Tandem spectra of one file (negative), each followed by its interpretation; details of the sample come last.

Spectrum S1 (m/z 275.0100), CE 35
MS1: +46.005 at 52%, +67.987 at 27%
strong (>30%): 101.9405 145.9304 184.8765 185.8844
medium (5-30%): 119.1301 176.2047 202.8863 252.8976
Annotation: Likely inorganic or metal-containing ion. Retention 167 s.

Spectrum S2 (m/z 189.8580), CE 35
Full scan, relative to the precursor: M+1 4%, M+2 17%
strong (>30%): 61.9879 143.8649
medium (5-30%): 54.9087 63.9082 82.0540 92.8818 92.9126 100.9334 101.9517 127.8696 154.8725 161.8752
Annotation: Likely inorganic or metal-containing ion. Retention 169 s.

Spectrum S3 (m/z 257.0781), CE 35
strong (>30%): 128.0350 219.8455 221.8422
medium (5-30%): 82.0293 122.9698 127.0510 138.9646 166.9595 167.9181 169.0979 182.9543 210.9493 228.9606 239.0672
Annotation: Composition C10H13N2O6-; not identified further. Much of the strong signal is not assigned to this ion. The spectrum may be mixed. Retention 174 s.

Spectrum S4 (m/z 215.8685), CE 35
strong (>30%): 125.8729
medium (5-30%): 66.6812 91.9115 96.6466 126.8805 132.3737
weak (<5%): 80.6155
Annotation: Likely inorganic or metal-containing ion. Retention 167 s.

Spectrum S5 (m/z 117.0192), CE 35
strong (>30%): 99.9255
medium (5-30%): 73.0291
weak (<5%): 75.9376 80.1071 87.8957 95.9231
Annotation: Ion formula probably C4H5O4-. A better scan would help confirm this. Much of the strong signal is not assigned to this ion. The spectrum may be mixed. Retention 169 s.

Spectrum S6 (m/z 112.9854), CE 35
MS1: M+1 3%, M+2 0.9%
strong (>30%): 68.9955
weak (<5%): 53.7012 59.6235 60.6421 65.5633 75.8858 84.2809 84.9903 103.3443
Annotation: Tentatively Trifluoroacetic acid, O=C(O)C(F)(F)F (C2HF3O2, [M-H]-). Likely class: Carboxylic acids and derivatives. Retention 170 s.
Peak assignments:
- 68.9955 = CF3-
- 84.9903 = CF3O-
Ranked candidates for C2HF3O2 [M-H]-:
- Trifluoroacetic acid, O=C(O)C(F)(F)F 0.51
- none of these 0.49

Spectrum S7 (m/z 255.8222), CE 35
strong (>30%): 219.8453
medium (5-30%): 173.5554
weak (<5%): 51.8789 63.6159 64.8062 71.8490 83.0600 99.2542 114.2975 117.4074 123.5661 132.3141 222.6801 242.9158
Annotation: Likely inorganic or metal-containing ion. A better scan would help confirm this. Retention 171 s.

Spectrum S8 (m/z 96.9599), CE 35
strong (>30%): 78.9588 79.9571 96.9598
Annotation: Likely inorganic or metal-containing ion. A better scan would help confirm this. Retention 169 s.

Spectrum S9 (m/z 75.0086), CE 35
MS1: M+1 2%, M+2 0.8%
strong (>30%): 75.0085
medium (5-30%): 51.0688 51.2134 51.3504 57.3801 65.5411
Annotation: Ion formula probably C2H3O3-. A better scan would help confirm this. Retention 168 s.

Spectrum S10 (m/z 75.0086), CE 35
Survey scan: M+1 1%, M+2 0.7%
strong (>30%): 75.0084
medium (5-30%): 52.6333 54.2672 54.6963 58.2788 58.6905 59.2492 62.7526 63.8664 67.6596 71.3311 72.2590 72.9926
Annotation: Composition C2H3O3-; not identified further. A better scan would help confirm this. Retention 173 s.

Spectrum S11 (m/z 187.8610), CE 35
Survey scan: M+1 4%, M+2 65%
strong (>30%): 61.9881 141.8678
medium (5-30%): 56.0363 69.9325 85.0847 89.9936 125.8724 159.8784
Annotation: Likely inorganic or metal-containing ion. A better scan would help confirm this. Retention 167 s.

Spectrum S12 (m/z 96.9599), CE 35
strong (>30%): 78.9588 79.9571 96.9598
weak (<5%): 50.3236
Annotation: Likely inorganic or metal-containing ion. A better scan would help confirm this. Retention 174 s.

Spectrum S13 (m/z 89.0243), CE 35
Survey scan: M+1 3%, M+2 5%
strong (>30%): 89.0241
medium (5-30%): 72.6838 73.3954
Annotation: Ion formula probably C3H5O3-. May be an in-source fragment. Retention 174 s.

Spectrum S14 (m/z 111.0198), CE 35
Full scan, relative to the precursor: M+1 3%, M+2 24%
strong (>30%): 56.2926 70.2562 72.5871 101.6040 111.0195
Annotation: Ion formula probably C4H3N2O2-. May be an in-source fragment. Much of the strong signal is not assigned to this ion. Retention 171 s.

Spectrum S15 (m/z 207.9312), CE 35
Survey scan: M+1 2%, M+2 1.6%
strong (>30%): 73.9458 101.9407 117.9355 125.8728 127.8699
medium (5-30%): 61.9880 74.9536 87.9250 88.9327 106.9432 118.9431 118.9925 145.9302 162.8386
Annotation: Likely inorganic or metal-containing ion. Retention 168 s.

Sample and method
Source: Vibrio cholerae
Instrument: Thermo Fusion Orbitrap
Strain: N16961 background
Method: rp neg
Material: bacterial cells
Run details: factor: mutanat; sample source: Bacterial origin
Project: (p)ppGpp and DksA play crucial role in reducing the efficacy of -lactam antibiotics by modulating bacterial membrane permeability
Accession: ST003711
